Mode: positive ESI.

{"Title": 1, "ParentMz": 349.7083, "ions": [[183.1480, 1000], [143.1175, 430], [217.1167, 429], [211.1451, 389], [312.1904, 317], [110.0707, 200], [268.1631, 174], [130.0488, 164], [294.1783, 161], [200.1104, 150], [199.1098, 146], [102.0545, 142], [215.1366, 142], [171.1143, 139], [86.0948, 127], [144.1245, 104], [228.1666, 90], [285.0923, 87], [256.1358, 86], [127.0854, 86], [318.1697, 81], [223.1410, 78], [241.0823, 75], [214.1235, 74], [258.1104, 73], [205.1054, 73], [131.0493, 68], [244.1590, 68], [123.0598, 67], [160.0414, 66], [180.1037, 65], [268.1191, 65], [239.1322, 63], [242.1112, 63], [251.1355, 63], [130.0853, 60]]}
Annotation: Low-mass fragments fit 102.0545 C4H8NO2+, 86.0948 C5H12N+. It comes off at 171 s.

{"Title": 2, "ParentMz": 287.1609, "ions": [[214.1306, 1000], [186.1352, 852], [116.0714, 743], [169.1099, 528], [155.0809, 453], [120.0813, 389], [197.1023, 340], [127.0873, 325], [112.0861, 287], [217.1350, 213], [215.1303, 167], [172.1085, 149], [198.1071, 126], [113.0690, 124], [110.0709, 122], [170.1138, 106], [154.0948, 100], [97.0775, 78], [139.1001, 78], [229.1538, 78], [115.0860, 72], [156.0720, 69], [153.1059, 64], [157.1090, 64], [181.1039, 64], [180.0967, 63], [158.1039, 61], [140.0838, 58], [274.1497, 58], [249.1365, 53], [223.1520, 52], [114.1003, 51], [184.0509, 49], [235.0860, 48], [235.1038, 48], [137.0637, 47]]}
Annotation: Low-mass fragments fit 116.0714 C5H10NO2+, 115.0860 C5H11N2O+, 97.0775 C5H9N2+. Formula candidates: C13H23N2O5+ 0.25. It comes off at 172 s.

{"Title": 3, "ParentMz": 399.2594, "ions": [[229.1547, 1000, "C11H21N2O3+"], [143.1187, 267, "C7H15N2O+"], [183.1509, 258, "C10H19N2O+"], [230.1591, 183], [110.0703, 95, "C5H8N3+"], [129.1007, 92, "C6H13N2O+"], [183.0789, 91], [169.0583, 74], [114.0906, 73, "C6H12NO+"], [266.1047, 59], [86.0948, 57, "C5H12N+"], [74.9316, 48], [373.9724, 43], [179.0973, 39], [138.0871, 39], [130.0866, 36], [195.0845, 35], [244.0479, 34], [385.2171, 33], [268.2086, 33], [130.0507, 32], [93.0697, 31], [208.1426, 31], [118.0910, 31]]}
Annotation: Ion C19H35N4O5+, likely [M+H]+ of C19H34N4O5; structure open. Estimated probability 0.79. It comes off at 172 s.
Ranked candidates for C19H34N4O5 [M+H]+: 20% CCC(C)C(NC(=O)C1CCCN1C(=O)C(NC(=O)C(C)N)C(C)C)C(=O)O | 3% CCC(C)C(NC(=O)C1CCCN1C(=O)C(NC(=O)CN)C(C)CC)C(=O)O (in silico) | 77% something else

{"Title": 4, "ParentMz": 573.3124, "ions": [[573.3152, 1000, "precursor"], [245.1276, 533], [428.2143, 473], [217.1347, 324, "C13H17N2O+"], [155.0812, 320, "C7H11N2O2+"], [169.1081, 309, "C7H13N4O+"], [197.1025, 302], [331.1606, 292], [183.1496, 246, "C10H19N2O+"], [157.1082, 209, "C6H13N4O+"], [226.1183, 205, "C10H16N3O3+"], [213.1245, 192, "C10H17N2O3+"], [120.0790, 179, "C8H10N+"], [112.0873, 175, "C5H10N3+"], [413.2280, 161], [556.2878, 144, "C27H38N7O6+ (loss of NH3)"], [476.2498, 134, "C23H34N5O6+ (loss of C4H7N3)"], [127.0848, 130], [243.1268, 130], [477.2626, 123, "C26H33N6O3+ (loss of CH8N2O3)"], [211.1449, 118, "C11H19N2O2+"], [230.1131, 118], [470.2444, 113, "C24H32N5O5+"], [235.1104, 106], [195.1115, 104], [247.0742, 101], [229.1534, 99], [441.2279, 99], [86.0946, 91, "C5H12N+"], [244.1264, 90], [459.2414, 89, "C21H31N8O4+"], [286.1802, 84], [557.2813, 80, "C26H37N8O6+ (loss of CH4)"], [201.0894, 79], [302.1726, 79], [330.1974, 75, "C22H24N3+"]]}
Annotation: Ion C27H41N8O6+, likely [M+H]+ of C27H40N8O6; structure open. A better scan would help confirm this. Estimated probability 0.92. It comes off at 173 s.

{"Title": 5, "ParentMz": 604.2966, "ions": [[261.1237, 1000, "C14H17N2O3+"], [326.1710, 886, "C15H24N3O5+"], [227.1028, 819, "C10H15N2O4+"], [233.1289, 710, "C13H17N2O2+"], [489.2342, 610, "C24H33N4O7+"], [197.1286, 595, "C10H17N2O2+"], [169.1337, 508, "C9H17N2O+"], [136.0753, 483, "C8H10NO+"], [360.1921, 388], [604.2972, 288, "precursor"], [441.2353, 229], [490.2386, 176], [461.2405, 161], [327.1744, 157], [262.1270, 146], [342.1828, 145], [229.1187, 138, "C10H17N2O4+"], [245.1130, 138, "C10H17N2O5+"], [116.0703, 119, "C5H10NO2+"], [234.1305, 99], [228.1060, 98], [361.1931, 93], [201.1233, 66, "C9H17N2O3+"], [293.1131, 61, "C14H17N2O5+"], [442.2368, 60], [298.1771, 59], [198.1313, 54], [170.1367, 49], [462.2435, 47], [344.1807, 43], [137.0794, 40], [423.2228, 34], [308.1614, 31]]}
Annotation: Likely beta-casochemotide-1, CC(C)C(NC(=O)C1CCCN1C(=O)C(N)Cc1ccc(O)cc1)C(=O)NC(CCC(=O)O)C(=O)N1CCCC1C(=O)O or a close isomer (C29H41N5O9, [M+H]+). Estimated probability 0.74. It comes off at 174 s.
Ranked candidates for C29H41N5O9 [M+H]+: 74% beta-casochemotide-1, CC(C)C(NC(=O)C1CCCN1C(=O)C(N)Cc1ccc(O)cc1)C(=O)NC(CCC(=O)O)C(=O)N1CCCC1C(=O)O | 26% something else

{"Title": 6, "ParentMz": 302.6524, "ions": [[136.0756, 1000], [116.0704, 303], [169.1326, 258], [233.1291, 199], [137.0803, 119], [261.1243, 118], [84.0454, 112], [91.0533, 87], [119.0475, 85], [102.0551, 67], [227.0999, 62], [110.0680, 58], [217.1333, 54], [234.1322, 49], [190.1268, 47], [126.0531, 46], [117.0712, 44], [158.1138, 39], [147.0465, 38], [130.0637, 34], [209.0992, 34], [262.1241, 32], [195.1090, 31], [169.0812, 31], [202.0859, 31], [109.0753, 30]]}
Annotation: Low-mass fragments fit 102.0551 C4H8NO2+, 84.0454 C4H6NO+. It comes off at 174 s.

{"Title": 7, "ParentMz": 397.2077, "ions": [[229.1540, 1000, "C11H21N2O3+"], [183.1487, 376, "C10H19N2O+"], [143.1173, 277, "C7H15N2O+"], [183.0759, 198, "C8H11N2O3+"], [113.0698, 192, "C5H9N2O+"], [127.0853, 184, "C6H11N2O+"], [169.0660, 147, "C12H9O+"], [139.0875, 144, "C7H11N2O+"], [110.0660, 124], [133.9718, 116, "C2NO6+"], [129.0989, 93], [121.0623, 89, "C3H9N2O3+"], [237.1274, 84], [211.1357, 82], [265.1255, 75], [217.0897, 67], [124.0366, 64], [144.0800, 64, "C10H10N+"], [166.0928, 61], [142.0838, 60], [112.0254, 59, "CH6NO5+"], [197.1103, 59], [332.2083, 59], [153.0639, 58], [137.0828, 57, "C6H9N4+"], [181.0947, 57], [230.1521, 57], [247.9373, 55], [203.0725, 54], [231.1091, 53, "C8H15N4O4+"], [115.0880, 52, "C5H11N2O+"], [85.0869, 47], [210.1647, 47], [222.1240, 47, "C11H16N3O2+"], [239.1136, 47, "C10H15N4O3+"], [261.1296, 47]]}
Annotation: Ion C18H29N4O6+, likely [M+H]+ of C18H28N4O6; structure open. A better scan would help confirm this. Estimated probability 0.77. It comes off at 175 s.

{"Title": 8, "ParentMz": 575.2816, "ions": [[175.0887, 1000], [217.1335, 832, "C13H17N2O+"], [331.1610, 697, "C13H23N4O6+"], [428.2165, 688], [203.0857, 680, "C16H11+"], [127.0874, 600, "C6H11N2O+"], [245.1298, 598], [120.0806, 510, "C8H10N+"], [136.0768, 389, "C8H10NO+"], [183.1506, 327, "C10H19N2O+"], [226.1184, 317, "C10H16N3O3+"], [217.0805, 291, "C8H13N2O5+"], [245.0774, 259], [234.1063, 198, "C8H16N3O5+"], [229.1557, 191, "C11H21N2O3+"], [227.0681, 185], [229.1159, 183], [132.0990, 182], [429.2209, 172], [247.1274, 168], [314.1339, 168], [575.2816, 166, "precursor"], [211.1449, 162, "C11H19N2O2+"], [244.1292, 160, "C10H18N3O4+"], [199.0698, 155], [286.1724, 133, "C8H24N5O6+"], [218.1371, 131], [181.0967, 121, "C9H13N2O2+"], [195.1125, 121, "C10H15N2O2+"], [470.2393, 120, "C24H32N5O5+"], [261.0913, 114], [104.0529, 113], [201.1215, 113], [216.0967, 107, "C8H14N3O4+"], [129.1011, 106, "C6H13N2O+"], [292.1284, 105]]}
Annotation: Ion C27H39N6O8+, likely [M+H]+ of C27H38N6O8; structure open. Estimated probability 0.87. It comes off at 177 s.
Ranked candidates for C27H38N6O8 [M+H]+: 14% CC(NC(=O)CNC(=O)C1CCCN1C(=O)C1CCCN1C(=O)C(N)Cc1ccccc1)C(=O)NC(CO)C(=O)O (in silico) | 7% NC(=O)CCC(NC(=O)C1CCCN1C(=O)C1CCCN1C(=O)C(N)Cc1ccccc1)C(=O)NC(CO)C(=O)O | 79% something else

{"Title": 9, "ParentMz": 546.2858, "ions": [[233.1291, 1000, "C13H17N2O2+"], [261.1234, 675, "C14H17N2O3+"], [183.1494, 523, "C10H19N2O+"], [215.1370, 290], [279.1342, 236, "C14H19N2O4+"], [300.1926, 216], [211.1434, 209, "C11H19N2O2+"], [219.0798, 208, "C16H11O+"], [245.1125, 197, "C10H17N2O5+"], [197.0934, 184, "C9H13N2O3+"], [203.1393, 129, "C9H19N2O3+"], [234.1303, 128], [376.1831, 113], [116.0701, 97, "C5H10NO2+"], [272.1628, 92], [102.0551, 92, "C4H8NO2+"], [171.0779, 88, "C7H11N2O3+"], [183.1144, 87, "C9H15N2O2+"], [247.0736, 80], [326.1401, 80, "C19H20NO4+"], [159.0900, 70, "C10H11N2+"], [212.1481, 67], [195.1149, 66], [136.0747, 65, "C8H10NO+"], [344.1292, 64], [227.1003, 63], [226.1305, 63], [229.1201, 63], [130.0634, 58, "C9H8N+"], [216.1392, 58], [262.1266, 58], [229.0593, 55], [139.1247, 54, "C8H15N2+"], [170.0637, 49], [268.1618, 49, "C8H22N5O5+"], [84.0455, 49, "C4H6NO+"]]}
Annotation: Ion C27H40N5O7+, likely [M+H]+ of C27H39N5O7; structure open. A better scan would help confirm this. Estimated probability 0.78. It comes off at 178 s.
Ranked candidates for C27H39N5O7 [M+H]+: 45% CC(N)C(=O)NC(C(=O)N1CCCC1C(=O)NC(Cc1ccc(O)cc1)C(=O)N1CCCC1C(=O)O)C(C)C | 55% something else

{"Title": 10, "ParentMz": 411.2590, "ions": [[153.1025, 1000, "C8H13N2O+"], [139.1228, 728, "C8H15N2+"], [215.1382, 368, "C10H19N2O3+"], [197.1275, 330, "C10H17N2O2+"], [169.1352, 303, "C9H17N2O+"], [195.1130, 251, "C10H15N2O2+"], [181.0962, 222, "C9H13N2O2+"], [140.1223, 160], [183.1465, 124], [144.0822, 113, "C10H10N+"], [252.1159, 113], [298.1755, 111, "C14H24N3O4+"], [129.1023, 110, "C6H13N2O+"], [154.1093, 108], [233.1403, 101], [112.1127, 96, "C7H14N+"], [130.0892, 94], [213.1314, 94], [292.1749, 94], [172.0732, 90], [248.1582, 90, "C10H22N3O4+"], [214.1842, 89], [134.0725, 85], [170.1370, 82], [156.1028, 81, "C8H14NO2+"], [217.1261, 80], [167.1172, 76, "C9H15N2O+"], [251.1408, 76], [276.1471, 74], [199.1105, 72, "C14H15O+"], [260.1240, 71, "C10H18N3O5+"], [149.1126, 69], [147.0743, 67], [196.1276, 67, "C6H18N3O4+"], [218.1766, 65, "C11H24NO3+"], [240.1268, 65]]}
Annotation: Best ion formula, uncertain: C20H35N4O5+. A better scan would help confirm this. Estimated probability 0.75. It comes off at 179 s.

{"Title": 11, "ParentMz": 813.4335, "ions": [[528.3015, 1000], [312.1918, 719], [597.3242, 591], [318.1661, 379], [217.1186, 345], [529.3045, 278], [813.4343, 240, "precursor"], [598.3269, 194], [294.1800, 163], [244.1295, 159], [313.1953, 130], [211.1447, 116, "C11H19N2O2+"], [496.2752, 108], [183.1480, 103, "C10H19N2O+"], [383.1938, 102], [498.2576, 95], [286.1399, 86], [579.3123, 66], [569.3273, 64], [510.2905, 63], [387.1854, 58], [530.3097, 54], [440.2487, 53], [319.1696, 48], [627.3723, 47], [517.3030, 43], [268.1646, 42], [355.2012, 36], [599.3344, 33], [187.0719, 31], [241.1206, 31], [580.3171, 31]]}
Annotation: Ion C36H61N8O13+, likely [M+H]+ of C36H60N8O13; structure open. Estimated probability 0.81. It comes off at 179 s.

{"Title": 12, "ParentMz": 407.2223, "ions": [[217.1194, 1000], [183.1486, 808], [211.1438, 384], [159.0764, 375], [312.1967, 276], [187.0714, 259], [359.1931, 215], [294.1821, 192], [215.1381, 187], [139.1248, 181, "C8H15N2+"], [318.1678, 180], [339.1928, 152], [199.1095, 145], [244.1318, 128], [195.1130, 126], [167.1158, 117], [268.1631, 111], [86.0963, 110, "C5H12N+"], [262.1445, 107, "C15H20NO3+"], [169.1344, 101, "C9H17N2O+"], [147.0771, 99], [263.1712, 99], [184.1500, 95], [241.1216, 94], [212.1457, 93], [218.1199, 89], [197.1306, 85], [321.1823, 85, "C17H25N2O4+ (loss of CH7N2NaO)"], [311.1997, 78, "C16H27N2O4+ (loss of C2H5N2NaO)"], [171.1134, 78], [227.1019, 70], [185.1660, 69, "C10H21N2O+"], [291.1741, 68], [313.2002, 67], [286.1397, 66], [240.1339, 63]]}
Annotation: Best ion formula, uncertain: C18H32N4NaO5+. This ion alone may not settle the call. Estimated probability 0.61. It comes off at 179 s.

{"Title": 13, "ParentMz": 742.3968, "ions": [[742.3989, 1000, "precursor"], [331.1603, 573], [383.1929, 518], [496.2781, 433], [284.1211, 358], [397.2072, 335], [468.2785, 231], [169.1347, 225, "C9H17N2O+"], [527.2865, 177], [497.2820, 177], [197.1314, 169, "C15H17+"], [595.3415, 152], [643.3199, 141, "C29H47N4O12+ (loss of C4H9N3)"], [332.1623, 135], [244.1292, 120], [398.2027, 111], [213.1630, 104, "C16H21+"], [226.1165, 103], [596.3414, 98], [272.1586, 96], [314.1713, 92], [384.1988, 89], [355.2051, 83], [369.2127, 82], [409.2775, 81], [217.1188, 75], [300.1577, 72], [528.2875, 69], [567.3495, 67], [285.1232, 65], [254.1503, 62, "C12H20N3O3+"], [310.2095, 60], [644.3398, 58], [360.2022, 56], [546.2739, 53], [399.2146, 53]]}
Annotation: [M+H]+ of C33H55N7O12; a weak lead is CCC(C)C(NC(=O)C(CCC(=O)O)NC(=O)CNC(=O)C1CCCN1C(=O)C(N)C(C)C)C(=O)NC(C(=O)NC(CCC(=O)O)C(=O)O)C(C)C or something close to it. Estimated probability 0.51. It comes off at 179 s.
Ranked candidates for C33H55N7O12 [M+H]+: 29% CCC(C)C(NC(=O)C(CCC(=O)O)NC(=O)CNC(=O)C1CCCN1C(=O)C(N)C(C)C)C(=O)NC(C(=O)NC(CCC(=O)O)C(=O)O)C(C)C | 71% something else

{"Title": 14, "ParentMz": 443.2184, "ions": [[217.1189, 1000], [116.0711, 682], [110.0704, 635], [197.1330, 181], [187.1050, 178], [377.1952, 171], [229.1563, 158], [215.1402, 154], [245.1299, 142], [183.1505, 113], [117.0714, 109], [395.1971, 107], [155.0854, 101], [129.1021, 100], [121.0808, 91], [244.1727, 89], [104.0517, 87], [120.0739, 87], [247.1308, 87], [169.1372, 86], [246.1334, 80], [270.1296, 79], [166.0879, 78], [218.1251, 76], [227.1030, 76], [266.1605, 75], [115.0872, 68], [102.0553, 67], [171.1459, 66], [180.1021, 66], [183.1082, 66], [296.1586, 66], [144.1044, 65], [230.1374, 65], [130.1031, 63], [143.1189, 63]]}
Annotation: Low-mass fragments fit 116.0711 C5H10NO2+, 115.0872 C5H11N2O+, 102.0553 C4H8NO2+. It comes off at 180 s.

{"Title": 15, "ParentMz": 868.4023, "ions": [[522.2177, 1000], [324.1557, 811], [670.3436, 586], [635.3032, 496], [523.2173, 330], [437.2405, 313], [551.2855, 265], [671.3362, 261], [296.1240, 231], [296.1582, 203], [607.3036, 188], [230.1114, 185], [393.1731, 165], [636.3069, 153], [494.2330, 135], [347.1904, 129], [409.2446, 103], [851.3870, 101, "C37H55N8O15+ (loss of NH3)"], [329.1856, 99], [850.3931, 99, "C37H56N9O14+ (loss of H2O)"], [227.1008, 96], [228.1354, 86], [428.2147, 79], [524.2198, 76], [330.1674, 75], [216.0966, 75], [652.3271, 70], [325.1584, 70], [552.2634, 69], [340.1892, 69], [297.1263, 68], [653.3225, 66], [195.1092, 64], [438.2428, 60], [852.3818, 51], [608.3282, 48]]}
Annotation: Best ion formula, uncertain: C37H58N9O15+. Estimated probability 0.79. It comes off at 180 s.

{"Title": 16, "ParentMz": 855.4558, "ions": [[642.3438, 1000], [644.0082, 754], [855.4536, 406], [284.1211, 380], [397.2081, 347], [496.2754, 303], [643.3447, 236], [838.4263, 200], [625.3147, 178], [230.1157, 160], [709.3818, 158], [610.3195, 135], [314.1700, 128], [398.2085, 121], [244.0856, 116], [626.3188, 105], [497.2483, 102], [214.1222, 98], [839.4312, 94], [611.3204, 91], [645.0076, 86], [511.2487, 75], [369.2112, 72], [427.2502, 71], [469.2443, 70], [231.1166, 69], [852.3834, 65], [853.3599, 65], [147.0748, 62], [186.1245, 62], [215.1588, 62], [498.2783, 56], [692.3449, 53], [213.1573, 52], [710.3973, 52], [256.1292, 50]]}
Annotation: Losses from the precursor: NH3 to 838.4263. Low-mass fragments fit 147.0748 C5H11N2O3+. It comes off at 181 s.

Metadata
MS platform: maXis
Setting: bioreactor
Treatment: Leucochoic acid
Time: 0 h
Title: Bile Acid Bioreactor Samples
